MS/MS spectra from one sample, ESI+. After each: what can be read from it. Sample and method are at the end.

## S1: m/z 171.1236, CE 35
171.1229 | 48 (C7H15N4O+ precursor); 142.8497 | 41; 112.0864 | 266 (C5H10N3+ loss of C2H5NO)
109.1343 | 45; 103.9742 | 36; 94.9165 | 39
89.0705 | 362 (C3H9N2O+ loss of C4H6N2); 83.0851 | 153; 72.0440 | 615 (C3H6NO+ loss of C4H9N3)
70.0647 | 999 (C4H8N+); 55.0539 | 305 (C4H7+)
Result: C7H15N4O+; most likely C7H14N4O as [M+H]+. No structure assigned. Estimated probability 0.76. The spectrum may be mixed. RT = 5.0 min.
Possible structures for C7H14N4O [M+H]+ (probability): CC(=O)NC1CCCN1C(=N)N (in silico) (14%) | CC(=O)NCCC1CN=C(N)N1 (6%) | CNC(=O)C1CCCN1C(=N)N (in silico) (3%) | N=C(N)N1CCCC1CC(N)=O (in silico) (3%) | other (74%)

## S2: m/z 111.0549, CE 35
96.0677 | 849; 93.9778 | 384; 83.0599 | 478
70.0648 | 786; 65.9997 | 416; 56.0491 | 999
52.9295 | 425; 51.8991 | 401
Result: [M+H]+ of C5H6N2O; best candidate, uncertain: 1-Acetylimidazole, CC(=O)n1ccnc1. The spectrum may be mixed. RT = 5.0 min

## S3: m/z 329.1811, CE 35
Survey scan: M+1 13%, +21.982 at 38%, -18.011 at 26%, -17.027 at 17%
322.8096 | 43; 321.3821 | 42; 311.1699 | 94 (C14H23N4O4+ loss of H2O)
310.7734 | 47; 309.0599 | 43; 281.2994 | 44
268.2624 | 137; 225.1225 | 89 (C11H17N2O3+); 197.9274 | 46
197.1275 | 198 (C10H17N2O2+); 176.9883 | 50; 171.1119 | 68 (C8H15N2O2+)
131.0809 | 660 (C5H11N2O2+); 115.9391 | 48; 105.0653 | 324 (C3H9N2O2+)
98.9837 | 999; 95.0744 | 45; 87.0547 | 84 (C3H7N2O+)
86.0960 | 599 (C5H12N+); 86.0596 | 395 (C4H8NO+); 84.0439 | 103 (C4H6NO+)
78.0927 | 47; 70.0648 | 73 (C4H8N+); 60.0440 | 585 (C2H6NO+)
59.0600 | 79 (C2H7N2+)
Result: C14H25N4O5+; most likely C14H24N4O5 as [M+H]+. No structure assigned. Estimated probability 0.86. RT = 5.0 min

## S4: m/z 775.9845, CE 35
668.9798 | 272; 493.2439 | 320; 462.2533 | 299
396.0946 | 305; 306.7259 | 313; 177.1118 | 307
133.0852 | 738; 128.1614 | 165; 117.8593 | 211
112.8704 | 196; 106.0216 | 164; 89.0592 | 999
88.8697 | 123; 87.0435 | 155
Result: Unknown. The spectrum may be mixed. RT = 5.1 min

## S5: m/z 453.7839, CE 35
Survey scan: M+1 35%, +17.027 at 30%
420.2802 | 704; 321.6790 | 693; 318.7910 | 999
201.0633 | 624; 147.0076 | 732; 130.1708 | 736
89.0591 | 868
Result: Likely inorganic or metal-containing ion. A better scan would help confirm this. Estimated probability 0.78. RT = 5.1 min

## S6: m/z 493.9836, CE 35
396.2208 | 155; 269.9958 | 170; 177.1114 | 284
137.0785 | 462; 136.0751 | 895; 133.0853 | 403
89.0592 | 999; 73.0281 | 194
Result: Unknown. The spectrum may be mixed. RT = 5.1 min

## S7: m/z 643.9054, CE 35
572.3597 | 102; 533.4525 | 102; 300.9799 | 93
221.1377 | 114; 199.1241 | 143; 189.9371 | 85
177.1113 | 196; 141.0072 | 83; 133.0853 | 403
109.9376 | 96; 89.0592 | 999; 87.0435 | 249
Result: Unknown. The spectrum may be mixed. RT = 5.1 min

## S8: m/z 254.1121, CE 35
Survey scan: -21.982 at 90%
171.1497 | 457; 168.0971 | 535; 87.0437 | 999 (C4H7O2+)
70.0649 | 499 (C4H8N+)
Result: Ion formula probably C11H16N3O4+. A better scan would help confirm this. Estimated probability 0.87. RT = 5.1 min.
Possible structures for C11H15N3O4 [M+H]+ (probability): O=C(O)CCCC(=O)NC1(c2ncon2)CCC1 (12%) | other (88%)

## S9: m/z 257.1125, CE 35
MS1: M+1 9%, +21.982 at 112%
257.1122 | 999 (C11H17N2O5+ precursor); 240.0860 | 368 (C11H14NO5+ loss of NH3); 183.1393 | 64
151.1551 | 68; 149.0230 | 96 (C8H5O3+); 125.0704 | 377 (C6H9N2O+)
118.9714 | 69; 108.0439 | 578 (C6H6NO+); 82.0647 | 107 (C5H8N+)
Result: [M+H]+ of C11H16N2O5; best candidate, uncertain: 1-(beta-Ribofuranosyl)-1,4-dihydronicotinamide, NC(=O)C1=CN(C2OC(CO)C(O)C2O)C=CC1. Estimated probability 0.57. RT = 5.0 min.
Possible structures for C11H16N2O5 [M+H]+ (probability): 1-(beta-Ribofuranosyl)-1,4-dihydronicotinamide, NC(=O)C1=CN(C2OC(CO)C(O)C2O)C=CC1 (57%) | NC(=O)C1=CN(C2(O)COC(CO)C2O)C=CC1 (3%) | other (40%)

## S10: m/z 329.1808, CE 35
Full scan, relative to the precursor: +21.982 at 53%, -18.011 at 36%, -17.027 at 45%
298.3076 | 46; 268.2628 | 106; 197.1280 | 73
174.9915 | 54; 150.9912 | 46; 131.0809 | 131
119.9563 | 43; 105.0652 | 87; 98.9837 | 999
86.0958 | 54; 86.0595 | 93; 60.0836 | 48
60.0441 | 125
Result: Composition C14H25N4O5+; not identified further. A better scan would help confirm this. Some main peaks are unassigned, so the spectrum may be mixed. RT = 5.1 min

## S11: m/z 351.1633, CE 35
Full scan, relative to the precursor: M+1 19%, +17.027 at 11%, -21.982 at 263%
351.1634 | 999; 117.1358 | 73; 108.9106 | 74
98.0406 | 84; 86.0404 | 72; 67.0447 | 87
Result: Composition C14H24N4NaO5+; not identified further. This ion alone may not settle the call. RT = 5.0 min

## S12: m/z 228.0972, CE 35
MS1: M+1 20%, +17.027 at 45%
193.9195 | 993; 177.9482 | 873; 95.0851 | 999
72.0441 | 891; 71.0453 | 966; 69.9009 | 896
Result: Composition C9H14N3O4+; not identified further. A better scan would help confirm this. RT = 5.0 min

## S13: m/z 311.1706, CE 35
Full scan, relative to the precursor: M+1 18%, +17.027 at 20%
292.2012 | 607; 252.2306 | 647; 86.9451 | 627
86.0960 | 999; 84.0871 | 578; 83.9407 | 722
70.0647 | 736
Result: Composition C14H23N4O4+; not identified further. A better scan would help confirm this. Some main peaks are unassigned, so the spectrum may be mixed. RT = 5.0 min

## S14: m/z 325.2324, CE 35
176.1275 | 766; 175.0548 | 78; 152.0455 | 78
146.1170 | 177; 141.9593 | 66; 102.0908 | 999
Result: Candidate ion formulas, none certain: C14H33N2O6+ (74% of fragment height). RT = 5.0 min

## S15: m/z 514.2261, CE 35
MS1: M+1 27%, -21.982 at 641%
514.2256 | 999 (C23H33N5NaO7+ precursor); 496.2150 | 63 (C23H31N5NaO6+ loss of H2O); 483.7715 | 26
473.8515 | 27; 329.1176 | 29; 318.7910 | 45
177.1115 | 44 (C8H17O4+); 141.1754 | 25; 134.0887 | 28
133.0852 | 92 (C6H13O3+); 89.0592 | 109 (C4H9O2+)
Result: Ion formula probably C23H33N5NaO7+. A better scan would help confirm this. Estimated probability 0.71. RT = 5.1 min

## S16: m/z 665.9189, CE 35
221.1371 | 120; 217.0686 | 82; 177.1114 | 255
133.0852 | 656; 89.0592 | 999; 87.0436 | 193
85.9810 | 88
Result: Candidate ion formulas, none certain: C14H19BrCl2N3O18+ (83% of fragment height). The spectrum may be mixed. RT = 5.0 min

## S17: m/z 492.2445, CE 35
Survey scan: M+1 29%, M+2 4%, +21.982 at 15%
487.8103 | 46; 457.2067 | 55 (C23H29N4O6+ loss of H2O + NH3); 447.2237 | 57
429.2116 | 54 (C22H29N4O5+ loss of CH5NO2); 388.9772 | 24; 379.8034 | 33
371.4244 | 25; 334.8066 | 42; 312.1540 | 79 (C14H22N3O5+)
294.1431 | 38; 271.0583 | 28; 268.1274 | 38
225.1225 | 65 (C11H17N2O3+); 223.1068 | 204 (C11H15N2O3+); 205.0959 | 47 (C11H13N2O2+)
197.1277 | 78 (C10H17N2O2+); 181.0965 | 112 (C9H13N2O2+); 178.0850 | 25
177.1019 | 36; 174.9747 | 25; 163.0942 | 23
136.0751 | 999 (C8H10NO+); 119.0484 | 30; 101.1047 | 23
91.0536 | 28; 89.0592 | 70 (C4H9O2+); 86.0959 | 57 (C5H12N+)
Result: C23H34N5O7+; most likely C23H33N5O7 as [M+H]+. No structure assigned. Likely class: Polypeptides. Estimated probability 0.88. RT = 5.0 min.
Possible structures for C23H33N5O7 [M+H]+ (probability): CC(C)CC(NC(=O)C1CCC(=O)N1)C(=O)NC(CO)C(=O)NC(Cc1ccc(O)cc1)C(N)=O (in silico) (14%) | other (86%)

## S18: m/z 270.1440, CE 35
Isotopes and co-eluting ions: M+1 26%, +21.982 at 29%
259.8008 | 113; 185.1278 | 156 (C9H17N2O2+ loss of C3H3NO2); 183.0762 | 163 (C8H11N2O3+ loss of C4H9NO)
70.0647 | 999 (C4H8N+); 68.0572 | 86
Result: Ion formula probably C12H20N3O4+. Estimated probability 0.81. RT = 5.0 min

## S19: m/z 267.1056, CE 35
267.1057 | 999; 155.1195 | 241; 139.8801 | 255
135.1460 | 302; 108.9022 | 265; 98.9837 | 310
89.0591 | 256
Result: Ion formula probably C9H16N4NaO4+. This ion alone may not settle the call. The spectrum may be mixed. RT = 5.0 min

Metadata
Organism or sample type: Homo sapiens
Mass spectrometer: Obitrap ID-X Tribrid
Material: tibial bone
Time: 2-10 days (fresh, pre-placement)
Method: HILIC, positive ESI, metabolomics
Clinical group: deceased body donor
Decomposition stage: Fresh
Dataset: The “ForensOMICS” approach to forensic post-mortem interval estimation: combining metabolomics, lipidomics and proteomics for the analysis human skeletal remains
